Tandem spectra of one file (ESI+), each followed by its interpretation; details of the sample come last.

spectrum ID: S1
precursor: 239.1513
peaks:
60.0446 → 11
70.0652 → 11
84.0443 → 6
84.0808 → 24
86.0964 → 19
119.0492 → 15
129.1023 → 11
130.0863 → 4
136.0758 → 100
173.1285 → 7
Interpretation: Low-mass fragments fit 86.0964 C5H12N+, 84.0808 C5H10N+, 84.0443 C4H6NO+, 70.0652 C4H8N+, 60.0446 C2H6NO+. No confident formula. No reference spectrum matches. tR 1.1 min.

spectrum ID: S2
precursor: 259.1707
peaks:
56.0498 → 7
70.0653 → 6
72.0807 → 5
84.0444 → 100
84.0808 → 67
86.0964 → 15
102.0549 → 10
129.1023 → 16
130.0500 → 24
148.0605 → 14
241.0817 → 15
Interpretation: Low-mass fragments fit 70.0653 C4H8N+, 56.0498 C3H6N+. No confident formula. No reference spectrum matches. tR 1.1 min.

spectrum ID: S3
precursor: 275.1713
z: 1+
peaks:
70.0652 → 93 C4H8N+
72.0808 → 68 C4H10N+
113.0709 → 61 C5H9N2O+
115.0865 → 10 C5H11N2O+
118.0862 → 23 C5H12NO2+
141.0659 → 7 C6H9N2O2+
195.1128 → 19 C10H15N2O2+ loss of CH8N2O2
212.1394 → 18 C10H18N3O2+ loss of CH5NO2
241.1180 → 23
258.1446 → 100 C11H20N3O4+ loss of NH3
275.1711 → 13 C11H23N4O4+ (precursor)
Interpretation: [M+H]+ of C11H22N4O4; probably CC(C)C(NC(=O)C(N)CCCNC(N)=O)C(=O)O or a near isomer. Likely class: Carboxylic acids and derivatives. tR 1.1 min.
Chance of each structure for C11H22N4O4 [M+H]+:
CC(C)C(NC(=O)C(N)CCCNC(N)=O)C(=O)O, p=0.75
none of these, p=0.25

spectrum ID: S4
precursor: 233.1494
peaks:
55.0545 → 11 C4H7+
70.0287 → 13 C3H4NO+
72.0807 → 100 C4H10N+
82.0649 → 5 C5H8N+
86.0964 → 38 C5H12N+
88.0392 → 60 C3H6NO2+
98.0236 → 7 C4H4NO2+
99.0916 → 12 C5H11N2+
110.0236 → 10 C5H4NO2+
118.0862 → 50 C5H12NO2+
127.0866 → 26 C6H11N2O+
142.0862 → 11 C7H12NO2+ loss of C3H9NO2
152.0705 → 29 C8H10NO2+ loss of C2H11NO2
169.0970 → 4 C8H13N2O2+ loss of C2H8O2
173.0920 → 14 C7H13N2O3+ loss of C3H8O
187.1076 → 45 C8H15N2O3+ loss of C2H6O
198.0760 → 21
215.1025 → 9
Interpretation: C10H21N2O4+; most likely C10H20N2O4 as [M+H]+. No structure assigned. Likely class: Carboxylic acids and derivatives. tR 1.1 min.

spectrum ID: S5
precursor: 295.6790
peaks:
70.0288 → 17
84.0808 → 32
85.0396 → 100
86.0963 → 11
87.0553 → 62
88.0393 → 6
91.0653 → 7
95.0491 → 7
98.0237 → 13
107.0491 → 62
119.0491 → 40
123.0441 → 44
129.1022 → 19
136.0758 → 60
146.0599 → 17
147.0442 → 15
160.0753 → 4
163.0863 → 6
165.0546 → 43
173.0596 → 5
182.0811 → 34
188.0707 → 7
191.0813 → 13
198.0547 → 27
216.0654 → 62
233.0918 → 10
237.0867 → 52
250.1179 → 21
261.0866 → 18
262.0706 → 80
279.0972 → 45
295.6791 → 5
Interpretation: Low-mass fragments fit 88.0393 C3H6NO2+, 87.0553 C3H7N2O+, 86.0963 C5H12N+, 85.0396 C3H5N2O+, 84.0808 C5H10N+, 70.0288 C3H4NO+. No confident formula. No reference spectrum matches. tR 1.2 min.

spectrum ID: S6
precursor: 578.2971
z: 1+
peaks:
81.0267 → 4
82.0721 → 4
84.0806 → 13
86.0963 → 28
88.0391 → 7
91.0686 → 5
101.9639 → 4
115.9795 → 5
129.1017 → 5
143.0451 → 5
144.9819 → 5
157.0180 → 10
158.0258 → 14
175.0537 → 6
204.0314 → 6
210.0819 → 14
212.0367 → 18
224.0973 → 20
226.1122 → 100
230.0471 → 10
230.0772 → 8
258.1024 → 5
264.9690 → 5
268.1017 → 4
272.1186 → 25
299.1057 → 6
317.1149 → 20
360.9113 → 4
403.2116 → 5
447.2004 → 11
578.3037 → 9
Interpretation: Best ion formula, uncertain: C23H42N7O10+. The selected precursor is its M+2 isotope peak. tR 1.2 min.

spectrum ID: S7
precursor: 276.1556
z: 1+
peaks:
50.0784 → 6
53.0707 → 6
56.0497 → 33 C3H6N+
58.0654 → 12 C3H8N+
68.0494 → 15 C4H6N+
70.0652 → 10 C4H8N+
72.0807 → 74 C4H10N+
74.0600 → 100 C3H8NO+
84.0804 → 8 C5H10N+
86.0601 → 40 C4H8NO+
91.0677 → 15
96.0443 → 27 C5H6NO+
110.0712 → 16 C5H8N3+
113.0707 → 44 C5H9N2O+
114.0371 → 40
114.0550 → 24 C5H8NO2+
116.0163 → 13
118.0861 → 47 C5H12NO2+
131.0814 → 83 C5H11N2O2+
141.0661 → 9 C6H9N2O2+
159.0765 → 81 C6H11N2O3+
217.0638 → 86
219.1334 → 11 C9H19N2O4+ loss of C2H3NO
233.2645 → 8
258.1458 → 18 C11H20N3O4+ loss of H2O
Interpretation: C11H22N3O5+; most likely C11H21N3O5 as [M+H]+. No structure assigned. Likely class: Carboxylic acids and derivatives. tR 1.3 min.
Chance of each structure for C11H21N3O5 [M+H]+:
Thr-Gly-Val, CC(C)C(NC(=O)CNC(=O)C(N)C(C)O)C(=O)O, p=0.12
Gly-Thr-Val, CC(C)C(NC(=O)C(NC(=O)CN)C(C)O)C(=O)O, p=0.07
CCCC(NC(=O)CNC(=O)C(N)C(C)O)C(=O)O (in silico), p=0.04
none of these, p=0.77

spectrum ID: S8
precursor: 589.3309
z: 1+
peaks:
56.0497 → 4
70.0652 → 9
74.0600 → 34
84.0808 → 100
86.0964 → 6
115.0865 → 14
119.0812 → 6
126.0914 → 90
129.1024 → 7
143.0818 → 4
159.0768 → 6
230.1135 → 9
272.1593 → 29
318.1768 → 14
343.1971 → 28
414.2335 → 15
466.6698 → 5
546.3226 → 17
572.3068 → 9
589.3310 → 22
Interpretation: Neutral losses: HNCO to 546.3226. Low-mass fragments fit 115.0865 C5H11N2O+, 86.0964 C5H12N+, 84.0808 C5H10N+, 74.0600 C3H8NO+, 70.0652 C4H8N+. Formula candidates: C28H49N2O11+ (score 0.14, explains 97%). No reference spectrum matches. tR 1.3 min.

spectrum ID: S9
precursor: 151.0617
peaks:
67.0546 → 2
71.9043 → 2
89.0598 → 12
94.0397 → 4 C4H4N3+ loss of C2H3NO
97.9573 → 1
105.0697 → 1
110.0348 → 16 C4H4N3O+ loss of C2H3N
123.0806 → 3
151.0614 → 100 C6H7N4O+ (precursor)
Interpretation: Best ion formula, uncertain: C6H7N4O+. tR 1.4 min.

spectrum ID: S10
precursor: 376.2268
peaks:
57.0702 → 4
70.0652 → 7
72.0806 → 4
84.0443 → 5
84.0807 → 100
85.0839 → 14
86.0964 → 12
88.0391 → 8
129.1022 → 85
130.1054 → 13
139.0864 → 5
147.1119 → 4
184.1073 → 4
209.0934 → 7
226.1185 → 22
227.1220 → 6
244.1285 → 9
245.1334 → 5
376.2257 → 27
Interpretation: C16H31N4O6+; most likely C16H30N4O6 as [M+H]+. No structure assigned. The selected precursor is its M+1 isotope peak. tR 1.4 min.

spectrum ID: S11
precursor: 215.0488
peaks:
55.0545 → 5 C4H7+
70.0652 → 23 C4H8N+
72.0808 → 51
97.0761 → 9 C5H9N2+
116.0707 → 62 C5H10NO2+ loss of C3HNOS
125.0710 → 69 C6H9N2O+ loss of C2H2O2S
141.0661 → 5 C6H9N2O2+ loss of C2H2OS
151.0504 → 5 C7H7N2O2+ loss of CH4OS
169.0608 → 100 C7H9N2O3+ loss of CH2S
215.0483 → 23 C8H11N2O3S+ (precursor)
Interpretation: Best ion formula, uncertain: C8H11N2O3S+. This scan alone may not settle the call. tR 1.5 min.

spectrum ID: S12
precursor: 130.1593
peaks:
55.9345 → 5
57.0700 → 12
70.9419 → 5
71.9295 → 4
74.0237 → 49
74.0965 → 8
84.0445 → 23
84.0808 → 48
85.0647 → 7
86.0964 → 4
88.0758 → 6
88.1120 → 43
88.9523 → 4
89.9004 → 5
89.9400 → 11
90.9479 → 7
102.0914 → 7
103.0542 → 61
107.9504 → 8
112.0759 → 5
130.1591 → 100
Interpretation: Best ion formula, uncertain: C8H20N+. tR 1.6 min.

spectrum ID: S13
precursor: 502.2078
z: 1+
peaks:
56.0497 → 6 C3H6N+
72.0808 → 6 C4H10N+
84.0445 → 6 C4H6NO+
84.0808 → 97 C5H10N+
91.0616 → 5
101.0343 → 5 C3H5N2O2+
126.0119 → 16 C4H4N3S+
129.1024 → 14 C6H13N2O+
130.0862 → 7 C6H12NO2+
142.0071 → 5 C4H4N3OS+
154.0430 → 5 C6H8N3S+
166.0071 → 5 C6H4N3OS+
167.0813 → 11 C8H11N2O2+
179.0390 → 4 C7H7N4S+
181.0536 → 13
183.0333 → 5
199.0281 → 7
206.0487 → 6
207.0337 → 5
209.0494 → 12
211.0284 → 5
211.0647 → 5
237.0440 → 52
254.0717 → 4
255.0551 → 4
381.1331 → 7 C15H21N6O4S+
383.1493 → 100
398.1607 → 18 C15H24N7O4S+
484.1974 → 63 C19H30N7O6S+ loss of H2O
502.2089 → 14 C19H32N7O7S+ (precursor)
Interpretation: C19H32N7O7S+; most likely C19H31N7O7S as [M+H]+. No structure assigned. tR 1.6 min.
Chance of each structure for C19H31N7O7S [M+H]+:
CC(N)C(NC(=O)C(=NOC(C)(C)C(=O)O)c1csc(N)n1)C(=O)NCCCCC(N)C(=O)O (in silico), p=0.12
CC(N)C(NC(=O)C(=NOC(C)(C)C(=O)O)c1csc(N)n1)C(=O)NC(CCCCN)C(=O)O (in silico), p=0.04
none of these, p=0.84

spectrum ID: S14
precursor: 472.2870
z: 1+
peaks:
60.0558 → 5
70.0651 → 94 C4H8N+
72.0807 → 5 C4H10N+
84.0805 → 4 C5H10N+
98.0596 → 4 C5H8NO+
110.0715 → 6 C5H8N3+
112.0870 → 23 C5H10N3+
124.1122 → 6 C8H14N+
152.1068 → 4 C9H14NO+
157.1082 → 9 C6H13N4O+
169.1335 → 8 C9H17N2O+
211.1555 → 25 C10H19N4O+
217.1181 → 14
228.1817 → 10 C10H22N5O+
472.2879 → 100 C20H38N7O6+ (precursor)
Interpretation: C20H38N7O6+; most likely C20H37N7O6 as [M+H]+. No structure assigned. tR 1.7 min.
Chance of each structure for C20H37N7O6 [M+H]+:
CC(C)C(NC(=O)C(N)CCCNC(=N)N)C(=O)N1CCCC1C(=O)NC(C(=O)O)C(C)O (in silico), p=0.14
none of these, p=0.86

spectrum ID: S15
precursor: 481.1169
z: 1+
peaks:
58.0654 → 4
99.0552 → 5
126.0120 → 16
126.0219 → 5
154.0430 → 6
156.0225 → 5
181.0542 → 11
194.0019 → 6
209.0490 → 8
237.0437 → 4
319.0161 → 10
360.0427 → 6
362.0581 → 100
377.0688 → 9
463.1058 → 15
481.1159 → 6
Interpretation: Neutral losses: H2O to 463.1058. Formula candidates: C23H21N4O6S+ (score 0.13, explains 100%). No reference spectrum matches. tR 1.8 min.

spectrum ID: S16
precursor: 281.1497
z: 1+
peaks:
55.0545 → 9 C4H7+
72.0807 → 67 C4H10N+
119.0491 → 17 C8H7O+
136.0757 → 100 C8H10NO+
182.0813 → 8 C9H12NO3+ loss of C5H9NO
281.1489 → 9 C14H21N2O4+ (precursor)
Interpretation: [M+H]+ of C14H20N2O4; probably Val-Tyr, CC(C)C(N)C(=O)NC(Cc1ccc(O)cc1)C(=O)O or a near isomer. Likely class: Carboxylic acids and derivatives. tR 2.1 min.
Chance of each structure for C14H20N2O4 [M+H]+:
Val-Tyr, CC(C)C(N)C(=O)NC(Cc1ccc(O)cc1)C(=O)O, p=0.86
none of these, p=0.14

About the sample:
Organism: Homo sapiens
Mass spectrometer: Q Exactive
Clinical group: cystic fibrosis
Treatment: before Trikafta
Study: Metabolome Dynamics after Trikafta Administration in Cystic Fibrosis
Tags: Cystic fibrosis, TRIKAFTA
MassIVE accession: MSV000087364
